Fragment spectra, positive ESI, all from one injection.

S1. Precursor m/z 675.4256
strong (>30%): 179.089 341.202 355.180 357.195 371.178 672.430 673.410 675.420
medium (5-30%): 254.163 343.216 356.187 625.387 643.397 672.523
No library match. Formula: undetermined. Precursor loses CH4O to 643.397. RT = 452 s

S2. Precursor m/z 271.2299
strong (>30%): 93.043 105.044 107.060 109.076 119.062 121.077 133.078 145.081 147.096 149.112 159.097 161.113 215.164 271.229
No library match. Formula: undetermined. RT = 455 s

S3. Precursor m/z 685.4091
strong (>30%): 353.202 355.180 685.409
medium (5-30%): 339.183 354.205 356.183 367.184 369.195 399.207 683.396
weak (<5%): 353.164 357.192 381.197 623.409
Ion formula probably C41H58NaO7+. Another ion of the same compound would help confirm this. RT = 455 s

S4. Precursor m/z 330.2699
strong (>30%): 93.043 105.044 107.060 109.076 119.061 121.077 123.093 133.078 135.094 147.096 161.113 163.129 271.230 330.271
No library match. Formula: undetermined. Fragments with one fitting formula: 109.076 C6H9N2+, 107.060 C6H7N2+, 105.044 C6H5N2+. RT = 457 s

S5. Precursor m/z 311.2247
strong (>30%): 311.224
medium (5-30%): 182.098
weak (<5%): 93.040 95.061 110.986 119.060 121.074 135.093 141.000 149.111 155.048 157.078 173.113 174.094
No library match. Formula: undetermined. Fragments with one fitting formula: 119.060 C7H7N2+, 95.061 C5H7N2+. RT = 458 s

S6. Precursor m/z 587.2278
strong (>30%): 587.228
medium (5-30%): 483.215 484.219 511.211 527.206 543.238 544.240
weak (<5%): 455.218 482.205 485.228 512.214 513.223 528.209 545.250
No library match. Ranked ion formulas (unconfirmed): C26H39N2O11S+ 0.17. Precursor loses CO2 to 543.238, C2H4O2 to 527.206. RT = 458 s

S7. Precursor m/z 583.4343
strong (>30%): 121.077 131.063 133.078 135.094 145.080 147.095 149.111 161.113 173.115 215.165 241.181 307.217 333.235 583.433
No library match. Formula: undetermined. RT = 466 s

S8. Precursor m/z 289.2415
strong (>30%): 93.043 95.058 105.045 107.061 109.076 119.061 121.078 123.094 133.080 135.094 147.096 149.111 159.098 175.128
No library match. Formula: undetermined. RT = 472 s

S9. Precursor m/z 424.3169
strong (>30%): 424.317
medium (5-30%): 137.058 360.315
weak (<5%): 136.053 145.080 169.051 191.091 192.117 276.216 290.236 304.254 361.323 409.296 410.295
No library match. Formula: undetermined. Fragments with one fitting formula: 169.051 C9H5N4+. RT = 474 s

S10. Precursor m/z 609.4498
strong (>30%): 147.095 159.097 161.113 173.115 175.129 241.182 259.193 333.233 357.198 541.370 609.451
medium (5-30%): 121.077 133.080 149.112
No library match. Formula: undetermined. RT = 477 s

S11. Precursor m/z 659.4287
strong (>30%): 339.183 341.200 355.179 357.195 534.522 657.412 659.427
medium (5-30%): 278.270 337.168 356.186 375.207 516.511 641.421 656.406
Ion formula probably C40H60NaO6+. This scan alone may not settle the call. RT = 486 s

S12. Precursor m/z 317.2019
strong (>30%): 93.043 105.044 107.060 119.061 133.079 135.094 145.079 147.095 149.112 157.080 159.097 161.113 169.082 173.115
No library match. Formula: undetermined. Fragments with one fitting formula: 107.060 C6H7N2+. RT = 487 s

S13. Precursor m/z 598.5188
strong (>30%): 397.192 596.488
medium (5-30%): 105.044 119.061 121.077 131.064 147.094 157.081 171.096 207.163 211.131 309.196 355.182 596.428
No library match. Formula: undetermined. Fragments with one fitting formula: 121.077 C7H9N2+, 105.044 C6H5N2+. RT = 491 s

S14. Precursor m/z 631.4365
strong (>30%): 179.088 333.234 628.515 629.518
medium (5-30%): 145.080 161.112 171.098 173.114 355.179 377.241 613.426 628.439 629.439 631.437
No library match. Formula: undetermined. Precursor loses H2O to 613.426. RT = 492 s

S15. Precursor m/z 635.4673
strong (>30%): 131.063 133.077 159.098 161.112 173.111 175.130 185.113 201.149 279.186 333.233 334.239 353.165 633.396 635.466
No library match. Formula: undetermined. RT = 494 s

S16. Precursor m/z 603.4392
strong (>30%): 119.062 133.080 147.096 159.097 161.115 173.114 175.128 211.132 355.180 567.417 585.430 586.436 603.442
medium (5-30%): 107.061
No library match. Formula: undetermined. Precursor loses 2 H2O to 567.417. RT = 510 s

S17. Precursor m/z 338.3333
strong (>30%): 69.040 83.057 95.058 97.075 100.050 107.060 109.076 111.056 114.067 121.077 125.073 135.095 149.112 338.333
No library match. Formula: undetermined. Fragments with one fitting formula: 111.056 C5H7N2O+, 109.076 C6H9N2+, 107.060 C6H7N2+. RT = 522 s

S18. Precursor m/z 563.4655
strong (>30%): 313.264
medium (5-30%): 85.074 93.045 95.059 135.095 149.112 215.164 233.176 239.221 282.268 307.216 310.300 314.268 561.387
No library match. Formula: undetermined. Fragments with one fitting formula: 93.045 C5H5N2+. RT = 531 s

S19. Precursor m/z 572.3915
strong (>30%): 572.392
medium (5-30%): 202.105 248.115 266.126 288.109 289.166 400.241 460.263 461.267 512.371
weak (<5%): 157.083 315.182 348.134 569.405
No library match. Formula: undetermined. Precursor loses C2H4O2 to 512.371. RT = 532 s

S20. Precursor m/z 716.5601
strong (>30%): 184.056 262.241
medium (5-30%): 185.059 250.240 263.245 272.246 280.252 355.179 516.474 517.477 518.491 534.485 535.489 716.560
Ion formula probably C40H76NO9+. The selected precursor is its M+2 isotope peak. RT = 540 s

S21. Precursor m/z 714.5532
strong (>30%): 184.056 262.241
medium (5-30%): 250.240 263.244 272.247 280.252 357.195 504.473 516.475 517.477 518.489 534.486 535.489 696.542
Ion formula probably C40H76NO9+. This scan alone may not settle the call. Much of the strong signal is not assigned to this ion. RT = 541 s

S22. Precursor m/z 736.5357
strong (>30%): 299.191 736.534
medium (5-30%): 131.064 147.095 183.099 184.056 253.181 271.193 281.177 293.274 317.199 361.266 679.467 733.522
Ion formula probably C40H75NNaO9+. Another ion of the same compound would help confirm this. RT = 544 s

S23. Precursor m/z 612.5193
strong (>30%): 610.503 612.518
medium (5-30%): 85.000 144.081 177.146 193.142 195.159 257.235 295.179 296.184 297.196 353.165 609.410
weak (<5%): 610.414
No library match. Formula: undetermined. Fragments with one fitting formula: 144.081 C10H10N+. RT = 545 s

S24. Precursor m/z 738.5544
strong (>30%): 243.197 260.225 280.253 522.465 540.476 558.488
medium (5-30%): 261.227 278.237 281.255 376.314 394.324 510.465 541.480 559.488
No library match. Formula: undetermined. Precursor loses C6H12O6 to 558.488. RT = 548 s

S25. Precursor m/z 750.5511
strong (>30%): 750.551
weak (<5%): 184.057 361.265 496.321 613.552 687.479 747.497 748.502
Ion formula probably C41H77NNaO9+. Another ion of the same compound would help confirm this. RT = 553 s

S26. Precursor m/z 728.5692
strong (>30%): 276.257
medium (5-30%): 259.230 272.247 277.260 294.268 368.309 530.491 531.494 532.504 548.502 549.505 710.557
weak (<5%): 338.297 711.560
Ion formula probably C41H78NO9+. This scan alone may not settle the call. Much of the strong signal is not assigned to this ion. RT = 554 s

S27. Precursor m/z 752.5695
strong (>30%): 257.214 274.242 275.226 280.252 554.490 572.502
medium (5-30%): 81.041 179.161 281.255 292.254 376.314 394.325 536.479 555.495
Ion formula probably C43H78NO9+. Another ion of the same compound would help confirm this. RT = 560 s

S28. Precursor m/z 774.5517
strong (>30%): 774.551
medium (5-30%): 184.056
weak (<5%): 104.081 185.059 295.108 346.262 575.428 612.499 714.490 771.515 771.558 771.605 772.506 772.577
Ion formula probably C43H77NNaO9+. This scan alone may not settle the call. RT = 563 s

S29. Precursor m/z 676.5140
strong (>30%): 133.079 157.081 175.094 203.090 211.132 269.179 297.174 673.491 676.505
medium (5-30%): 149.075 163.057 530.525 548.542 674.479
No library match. Formula: undetermined. RT = 571 s

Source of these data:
Species: Sarcophyton glaucum
Acquired on: maXis
Sample metadata: strain: S. glaucum clade F; material: soft coral crude extract; setting: Wonder Channel; latitude and longitude as deposited: 7.18 N, 134.36 E; extract: dichloromethane-methanol (1:1); method: C18 reverse phase, ESI positive, maXis
Dataset: Sarcophyton coral samples from Palau
Tags: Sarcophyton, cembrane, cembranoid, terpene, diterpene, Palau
